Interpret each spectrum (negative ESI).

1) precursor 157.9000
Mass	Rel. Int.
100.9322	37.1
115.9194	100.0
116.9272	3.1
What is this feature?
Reads as inorganic or metal-containing ion. RT 428 s. Collision energy 21.5.

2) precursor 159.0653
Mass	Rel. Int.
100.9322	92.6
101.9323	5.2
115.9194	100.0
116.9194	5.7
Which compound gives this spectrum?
Reads as inorganic or metal-containing ion. The spectrum may be mixed. RT 427 s. Collision energy 21.5.

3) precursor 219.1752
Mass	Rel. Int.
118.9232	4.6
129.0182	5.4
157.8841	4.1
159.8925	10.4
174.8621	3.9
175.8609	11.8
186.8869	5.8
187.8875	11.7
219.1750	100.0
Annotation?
Reads as inorganic or metal-containing ion. RT 430 s. Collision energy 21.5.

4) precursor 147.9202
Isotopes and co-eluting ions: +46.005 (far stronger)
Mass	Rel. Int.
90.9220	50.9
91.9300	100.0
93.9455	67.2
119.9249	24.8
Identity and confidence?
Reads as inorganic or metal-containing ion. RT 427 s. Collision energy 21.5.

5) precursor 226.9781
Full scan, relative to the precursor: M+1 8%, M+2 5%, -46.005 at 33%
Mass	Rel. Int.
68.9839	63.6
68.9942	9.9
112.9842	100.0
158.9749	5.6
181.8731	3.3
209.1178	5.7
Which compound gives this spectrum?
Reads as inorganic or metal-containing ion. RT 426 s. Collision energy 21.5.

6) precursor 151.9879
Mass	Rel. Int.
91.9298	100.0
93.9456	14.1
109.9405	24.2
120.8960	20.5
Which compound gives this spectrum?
Reads as inorganic or metal-containing ion. RT 427 s. Collision energy 21.5.

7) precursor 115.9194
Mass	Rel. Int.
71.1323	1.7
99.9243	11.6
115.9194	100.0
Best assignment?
Reads as inorganic or metal-containing ion. A better scan would help confirm this. RT 430 s. Collision energy 21.5.

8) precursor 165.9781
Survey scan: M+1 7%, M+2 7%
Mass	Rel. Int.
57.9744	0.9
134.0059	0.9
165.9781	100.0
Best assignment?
Reads as inorganic or metal-containing ion. A better scan would help confirm this. RT 426 s. Collision energy 21.5.

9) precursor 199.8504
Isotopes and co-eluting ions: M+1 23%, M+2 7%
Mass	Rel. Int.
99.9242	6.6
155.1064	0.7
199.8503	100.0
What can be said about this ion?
Reads as inorganic or metal-containing ion. A better scan would help confirm this. RT 426 s. Collision energy 21.5.

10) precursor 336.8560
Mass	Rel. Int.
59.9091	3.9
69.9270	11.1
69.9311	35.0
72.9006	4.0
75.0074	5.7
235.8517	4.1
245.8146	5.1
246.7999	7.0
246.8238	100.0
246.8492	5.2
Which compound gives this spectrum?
Reads as inorganic or metal-containing ion. RT 431 s. Collision energy 21.5.

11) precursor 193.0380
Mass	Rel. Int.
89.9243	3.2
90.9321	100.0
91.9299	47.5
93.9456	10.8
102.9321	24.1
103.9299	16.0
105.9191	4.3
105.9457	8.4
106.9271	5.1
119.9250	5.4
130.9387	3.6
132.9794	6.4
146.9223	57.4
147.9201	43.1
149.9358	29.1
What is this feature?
Reads as inorganic or metal-containing ion. The spectrum may be mixed. RT 422 s. Collision energy 21.5.

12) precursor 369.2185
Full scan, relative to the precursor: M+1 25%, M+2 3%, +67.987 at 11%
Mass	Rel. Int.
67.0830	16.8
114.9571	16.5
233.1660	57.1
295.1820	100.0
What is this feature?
Ion formula probably C22H29N2O3-. RT 426 s. Collision energy 21.5.
Peak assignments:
- m/z 233.1660 C14H21N2O- (C8H8O2 lost)
- m/z 295.1820 C19H23N2O- (C3H6O2 lost)

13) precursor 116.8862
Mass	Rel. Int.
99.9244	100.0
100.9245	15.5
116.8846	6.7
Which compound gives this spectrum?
Reads as inorganic or metal-containing ion. A better scan would help confirm this. The spectrum may be mixed. RT 430 s. Collision energy 21.5.

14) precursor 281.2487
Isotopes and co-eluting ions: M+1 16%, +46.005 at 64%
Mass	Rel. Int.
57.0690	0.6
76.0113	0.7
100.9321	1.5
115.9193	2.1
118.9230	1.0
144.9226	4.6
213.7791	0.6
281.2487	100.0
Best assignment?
Ion formula probably C18H33O2-. RT 427 s. Collision energy 21.5.

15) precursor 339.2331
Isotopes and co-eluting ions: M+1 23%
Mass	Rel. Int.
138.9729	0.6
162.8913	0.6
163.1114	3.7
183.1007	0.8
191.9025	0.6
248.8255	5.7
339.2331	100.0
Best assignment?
Ion formula C23H31O2-; adduct and structure open. A better scan would help confirm this. RT 426 s. Collision energy 21.5.

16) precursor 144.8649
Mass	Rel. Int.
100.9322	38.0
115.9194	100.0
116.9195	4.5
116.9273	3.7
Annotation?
Reads as inorganic or metal-containing ion. The spectrum may be mixed. RT 422 s. Collision energy 21.5.

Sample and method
Species: Solanum lycopersicum
Instrument: Thermo Q Exactive Plus Orbitrap
Study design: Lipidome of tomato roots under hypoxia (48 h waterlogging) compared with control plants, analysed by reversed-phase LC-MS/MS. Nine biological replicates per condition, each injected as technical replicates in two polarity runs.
Strain: Moneymaker
Treatment: hypoxia (48 h waterlogging)
Extract: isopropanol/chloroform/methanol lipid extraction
Material: roots
Method: C30 reversed phase, negative mode
Study: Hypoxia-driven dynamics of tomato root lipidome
